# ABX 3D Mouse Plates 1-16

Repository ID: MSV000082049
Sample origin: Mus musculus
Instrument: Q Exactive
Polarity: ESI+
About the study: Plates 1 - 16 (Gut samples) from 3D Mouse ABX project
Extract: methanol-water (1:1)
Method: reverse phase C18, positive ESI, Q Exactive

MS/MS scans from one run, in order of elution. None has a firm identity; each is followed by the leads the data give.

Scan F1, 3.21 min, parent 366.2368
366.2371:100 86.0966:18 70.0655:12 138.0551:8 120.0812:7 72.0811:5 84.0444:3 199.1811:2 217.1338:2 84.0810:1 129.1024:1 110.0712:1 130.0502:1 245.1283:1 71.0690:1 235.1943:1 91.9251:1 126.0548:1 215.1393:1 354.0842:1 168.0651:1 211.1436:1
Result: Likely formula C17H33N3O4 ([M+Na]+, ion C17H33N3NaO4+). This ion alone may not settle the call.
Peak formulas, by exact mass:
  366.2371 C17H33N3NaO4+ precursor
  199.1811 C11H23N2O+
  138.0551 C7H8NO2+
  130.0502 C5H8NO3+
  129.1024 C6H13N2O+
  120.0812 C8H10N+
  110.0712 C5H8N3+
  86.0966 C5H12N+
  84.0810 C5H10N+
  84.0444 C4H6NO+
  72.0811 C4H10N+
  70.0655 C4H8N+

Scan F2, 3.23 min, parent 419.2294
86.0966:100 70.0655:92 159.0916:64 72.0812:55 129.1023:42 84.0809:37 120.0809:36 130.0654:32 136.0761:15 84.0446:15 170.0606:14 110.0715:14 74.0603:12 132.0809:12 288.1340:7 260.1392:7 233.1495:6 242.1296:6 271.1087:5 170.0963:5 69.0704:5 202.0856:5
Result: Tentative composition C21H31N4O5+.
Peak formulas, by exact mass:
  288.1340 C15H18N3O3+
  271.1087 C15H15N2O3+
  260.1392 C14H18N3O2+
  242.1296 C14H16N3O+
  233.1495 C10H21N2O4+
  202.0856 C12H12NO2+
  170.0963 C12H12N+
  170.0606 C11H8NO+
  159.0916 C10H11N2+
  136.0761 C8H10NO+
  132.0809 C9H10N+
  130.0654 C9H8N+
  129.1023 C6H13N2O+
  120.0809 C8H10N+
  110.0715 C5H8N3+
  86.0966 C5H12N+
  84.0809 C5H10N+
  84.0446 C4H6NO+
  74.0603 C3H8NO+
  72.0812 C4H10N+
  70.0655 C4H8N+
  69.0704 C5H9+

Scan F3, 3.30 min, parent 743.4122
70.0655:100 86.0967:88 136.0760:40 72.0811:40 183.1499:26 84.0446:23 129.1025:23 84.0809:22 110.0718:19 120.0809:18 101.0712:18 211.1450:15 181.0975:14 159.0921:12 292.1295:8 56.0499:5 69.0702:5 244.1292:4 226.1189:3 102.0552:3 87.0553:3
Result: By mass alone: 159.0921 C10H11N2+, 136.0760 C8H10NO+, 129.1025 C6H13N2O+, 120.0809 C8H10N+, 101.0712 C4H9N2O+, 86.0967 C5H12N+, 84.0809 C5H10N+, 84.0446 C4H6NO+, 72.0811 C4H10N+, 70.0655 C4H8N+. Commonly read as 136.0760 (tyrosine immonium), 120.0809 (phenylalanine immonium), 86.0967 (leucine or isoleucine immonium), though other structures fit. Formula: undetermined. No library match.

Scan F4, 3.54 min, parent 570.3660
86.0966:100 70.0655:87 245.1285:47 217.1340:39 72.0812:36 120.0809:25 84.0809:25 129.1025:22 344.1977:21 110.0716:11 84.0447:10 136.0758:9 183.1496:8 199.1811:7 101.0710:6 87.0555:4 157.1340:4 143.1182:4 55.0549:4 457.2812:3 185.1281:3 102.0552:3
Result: By mass alone: 136.0758 C8H10NO+, 129.1025 C6H13N2O+, 120.0809 C8H10N+, 101.0710 C4H9N2O+, 86.0966 C5H12N+, 84.0809 C5H10N+, 84.0447 C4H6NO+, 72.0812 C4H10N+, 70.0655 C4H8N+. Commonly read as 120.0809 (phenylalanine immonium), 84.0809 (lysine or pipecolate immonium), 70.0655 (proline immonium), though other structures fit. Formula: undetermined. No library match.

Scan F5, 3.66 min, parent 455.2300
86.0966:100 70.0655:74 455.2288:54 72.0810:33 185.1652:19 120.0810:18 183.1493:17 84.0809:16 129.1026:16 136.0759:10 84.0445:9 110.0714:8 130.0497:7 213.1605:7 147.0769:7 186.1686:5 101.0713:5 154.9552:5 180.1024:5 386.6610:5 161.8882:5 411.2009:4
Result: By mass alone: 147.0769 C5H11N2O3+, 136.0759 C8H10NO+, 130.0497 C5H8NO3+, 129.1026 C6H13N2O+, 120.0810 C8H10N+, 110.0714 C5H8N3+, 86.0966 C5H12N+, 84.0809 C5H10N+, 84.0445 C4H6NO+, 72.0810 C4H10N+, 70.0655 C4H8N+. Commonly read as 120.0810 (phenylalanine immonium), 86.0966 (leucine or isoleucine immonium), 84.0809 (lysine or pipecolate immonium), though other structures fit. Formula: undetermined. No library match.

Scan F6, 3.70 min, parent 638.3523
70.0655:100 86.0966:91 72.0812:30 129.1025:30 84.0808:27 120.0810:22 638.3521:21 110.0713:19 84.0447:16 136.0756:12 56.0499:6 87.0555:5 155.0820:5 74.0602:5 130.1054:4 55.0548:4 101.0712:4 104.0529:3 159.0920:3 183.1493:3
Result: Likely formula C32H49N5O7 ([M+Na]+, ion C32H49N5NaO7+). This ion alone may not settle the call.
Peak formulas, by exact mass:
  638.3521 C32H49N5NaO7+ precursor
  155.0820 C7H11N2O2+
  136.0756 C8H10NO+
  129.1025 C6H13N2O+
  120.0810 C8H10N+
  110.0713 C5H8N3+
  87.0555 C3H7N2O+
  86.0966 C5H12N+
  84.0808 C5H10N+
  84.0447 C4H6NO+
  74.0602 C3H8NO+
  72.0812 C4H10N+
  70.0655 C4H8N+
  56.0499 C3H6N+

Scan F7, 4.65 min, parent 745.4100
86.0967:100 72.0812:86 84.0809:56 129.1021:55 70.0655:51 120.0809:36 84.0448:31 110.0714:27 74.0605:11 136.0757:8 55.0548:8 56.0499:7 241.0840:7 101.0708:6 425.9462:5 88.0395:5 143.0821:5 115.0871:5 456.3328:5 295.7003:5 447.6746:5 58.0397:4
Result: By mass alone: 136.0757 C8H10NO+, 120.0809 C8H10N+, 110.0714 C5H8N3+, 101.0708 C4H9N2O+, 88.0395 C3H6NO2+, 86.0967 C5H12N+, 84.0809 C5H10N+, 84.0448 C4H6NO+, 74.0605 C3H8NO+, 72.0812 C4H10N+, 70.0655 C4H8N+, 56.0499 C3H6N+, 55.0548 C4H7+. Commonly read as 120.0809 (phenylalanine immonium), 110.0714 (histidine immonium), 86.0967 (leucine or isoleucine immonium), though other structures fit. Formula: undetermined. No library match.

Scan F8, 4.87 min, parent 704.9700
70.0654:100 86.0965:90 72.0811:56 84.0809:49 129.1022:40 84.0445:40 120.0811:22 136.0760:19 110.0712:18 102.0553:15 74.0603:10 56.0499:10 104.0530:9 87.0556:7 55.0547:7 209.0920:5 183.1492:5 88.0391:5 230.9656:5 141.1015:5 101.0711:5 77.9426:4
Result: By mass alone: 136.0760 C8H10NO+, 129.1022 C6H13N2O+, 120.0811 C8H10N+, 110.0712 C5H8N3+, 102.0553 C4H8NO2+, 87.0556 C3H7N2O+, 86.0965 C5H12N+, 84.0809 C5H10N+, 84.0445 C4H6NO+, 74.0603 C3H8NO+, 72.0811 C4H10N+, 70.0654 C4H8N+, 56.0499 C3H6N+, 55.0547 C4H7+. Commonly read as 136.0760 (tyrosine immonium), 120.0811 (phenylalanine immonium), 110.0712 (histidine immonium), though other structures fit. Formula: undetermined. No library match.

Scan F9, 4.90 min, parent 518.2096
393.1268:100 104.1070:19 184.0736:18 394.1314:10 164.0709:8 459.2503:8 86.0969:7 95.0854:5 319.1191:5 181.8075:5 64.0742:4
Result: By mass alone: 104.1070 C5H14NO+, 95.0854 C7H11+, 86.0969 C5H12N+. Commonly read as 104.1070 (choline), though other structures fit. Formula: undetermined. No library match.

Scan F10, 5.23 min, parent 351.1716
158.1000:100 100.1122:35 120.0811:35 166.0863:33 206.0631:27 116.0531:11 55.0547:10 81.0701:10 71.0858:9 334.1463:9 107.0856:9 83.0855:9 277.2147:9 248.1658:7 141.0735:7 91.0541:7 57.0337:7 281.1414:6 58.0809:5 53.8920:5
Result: By mass alone: 120.0811 C8H10N+, 107.0856 C8H11+, 100.1122 C6H14N+, 91.0541 C7H7+, 83.0855 C6H11+, 81.0701 C6H9+, 71.0858 C5H11+, 57.0337 C3H5O+, 55.0547 C4H7+. Commonly read as 120.0811 (phenylalanine immonium), though other structures fit. Formula: undetermined. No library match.

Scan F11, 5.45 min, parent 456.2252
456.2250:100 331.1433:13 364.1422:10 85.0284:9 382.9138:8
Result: Tentative composition C26H31N3NaO3+.
Peak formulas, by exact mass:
  456.2250 C26H31N3NaO3+ precursor
  85.0284 C4H5O2+

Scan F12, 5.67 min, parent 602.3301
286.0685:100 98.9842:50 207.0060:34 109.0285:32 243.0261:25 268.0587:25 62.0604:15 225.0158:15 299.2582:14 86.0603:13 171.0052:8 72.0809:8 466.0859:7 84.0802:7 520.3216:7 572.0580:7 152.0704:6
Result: By mass alone: 109.0285 C6H5O2+, 86.0603 C4H8NO+, 84.0802 C5H10N+, 72.0809 C4H10N+, 62.0604 C2H8NO+. Tentative formulas, best first: C31H49NNaO9+ 0.49. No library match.

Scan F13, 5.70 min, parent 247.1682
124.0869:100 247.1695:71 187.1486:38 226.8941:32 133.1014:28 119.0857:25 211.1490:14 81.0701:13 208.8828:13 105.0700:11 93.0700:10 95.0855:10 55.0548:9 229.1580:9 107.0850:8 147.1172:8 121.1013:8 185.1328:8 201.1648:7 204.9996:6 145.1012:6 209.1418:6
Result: The ion is C16H23O2+.
Peak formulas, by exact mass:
  247.1695 C16H23O2+ precursor
  229.1580 C16H21O+ loss of H2O
  211.1490 C16H19+ loss of 2 H2O
  201.1648 C15H21+ loss of CH2O2
  187.1486 C14H19+ loss of C2H4O2
  185.1328 C14H17+ loss of C2H6O2
  147.1172 C11H15+
  145.1012 C11H13+
  133.1014 C10H13+
  121.1013 C9H13+
  119.0857 C9H11+
  107.0850 C8H11+
  105.0700 C8H9+
  95.0855 C7H11+
  93.0700 C7H9+
  81.0701 C6H9+
  55.0548 C4H7+

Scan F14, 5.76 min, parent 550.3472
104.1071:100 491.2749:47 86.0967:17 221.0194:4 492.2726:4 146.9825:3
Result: Mass differences fit C3H9N to 491.2749. Tentative formulas, best first: C25H54NNaO8P+ 0.57. The first would be C25H54NO8P as [M+Na]+. Under C25H54NNaO8P+: fragments: 491.2749 C22H45NaO8P+, 221.0194 C5H11NaO6P+, 104.1071 C5H14NO+, 86.0967 C5H12N+. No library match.

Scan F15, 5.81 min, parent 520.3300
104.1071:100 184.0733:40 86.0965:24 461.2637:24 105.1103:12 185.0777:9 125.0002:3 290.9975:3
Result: By mass alone: 104.1071 C5H14NO+, 86.0965 C5H12N+. Commonly read as 104.1071 (choline), though other structures fit. Formula: undetermined. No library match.

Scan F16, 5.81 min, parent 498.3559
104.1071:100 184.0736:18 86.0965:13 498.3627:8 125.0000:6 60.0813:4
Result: Likely formula C24H52NO7P ([M+H]+, ion C24H53NO7P+). Likely class: Glycerophospholipids.
Peak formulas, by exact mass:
  184.0736 C5H15NO4P+
  125.0000 C2H6O4P+
  104.1071 C5H14NO+
  86.0965 C5H12N+
  60.0813 C3H10N+
Structure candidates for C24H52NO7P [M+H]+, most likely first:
  30% 1-O-(1-hydroxyhexadecyl)-glycero-3-phosphocholine, CCCCCCCCCCCCCCCC(O)OCC(O)COP(=O)([O-])OCC[N+](C)(C)C
  3% CCCCCCCCCCCCCCC(O)COCC(O)COP(=O)([O-])OCC[N+](C)(C)C (in silico)
  67% none of these

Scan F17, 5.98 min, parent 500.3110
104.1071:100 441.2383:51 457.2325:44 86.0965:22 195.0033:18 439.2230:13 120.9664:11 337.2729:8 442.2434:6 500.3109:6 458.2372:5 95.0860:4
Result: Tentatively the lipid LPC O-16:2 (C24H48NO6P, [M+Na]+).
Peak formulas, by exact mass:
  500.3109 C24H48NNaO6P+ precursor
  441.2383 C21H39NaO6P+ loss of C3H9N
  195.0033 C3H9NaO6P+
  104.1071 C5H14NO+
  86.0965 C5H12N+

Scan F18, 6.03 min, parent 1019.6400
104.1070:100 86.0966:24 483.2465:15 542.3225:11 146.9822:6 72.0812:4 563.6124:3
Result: By mass alone: 104.1070 C5H14NO+, 86.0966 C5H12N+. Commonly read as 104.1070 (choline), 86.0966 (leucine or isoleucine immonium), though other structures fit. Formula: undetermined. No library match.

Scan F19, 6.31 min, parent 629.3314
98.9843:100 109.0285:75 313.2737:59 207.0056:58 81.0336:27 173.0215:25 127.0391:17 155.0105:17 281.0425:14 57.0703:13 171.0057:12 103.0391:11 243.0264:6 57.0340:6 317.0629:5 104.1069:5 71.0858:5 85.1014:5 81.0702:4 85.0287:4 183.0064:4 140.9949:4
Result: By mass alone: 127.0391 C6H7O3+, 109.0285 C6H5O2+, 103.0391 C4H7O3+, 81.0336 C5H5O+, 57.0703 C4H9+, 57.0340 C3H5O+. Tentative formulas, best first: C28H54O13P+ 0.11. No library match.

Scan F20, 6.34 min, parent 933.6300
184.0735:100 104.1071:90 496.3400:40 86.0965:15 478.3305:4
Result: By mass alone: 104.1071 C5H14NO+, 86.0965 C5H12N+. Commonly read as 104.1071 (choline), though other structures fit. Formula: undetermined. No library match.

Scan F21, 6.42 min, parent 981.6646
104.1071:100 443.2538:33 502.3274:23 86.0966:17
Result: Probably LPC O-16:1, C24H50NO6P, as [2M+Na]+. This ion alone may not settle the call.
Peak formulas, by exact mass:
  104.1071 C5H14NO+
  86.0966 C5H12N+

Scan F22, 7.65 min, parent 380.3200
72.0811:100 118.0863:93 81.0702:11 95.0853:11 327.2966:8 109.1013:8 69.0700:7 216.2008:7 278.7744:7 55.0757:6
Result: By mass alone: 118.0863 C5H12NO2+, 109.1013 C8H13+, 95.0853 C7H11+, 81.0702 C6H9+, 72.0811 C4H10N+, 69.0700 C5H9+. Formula: undetermined. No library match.
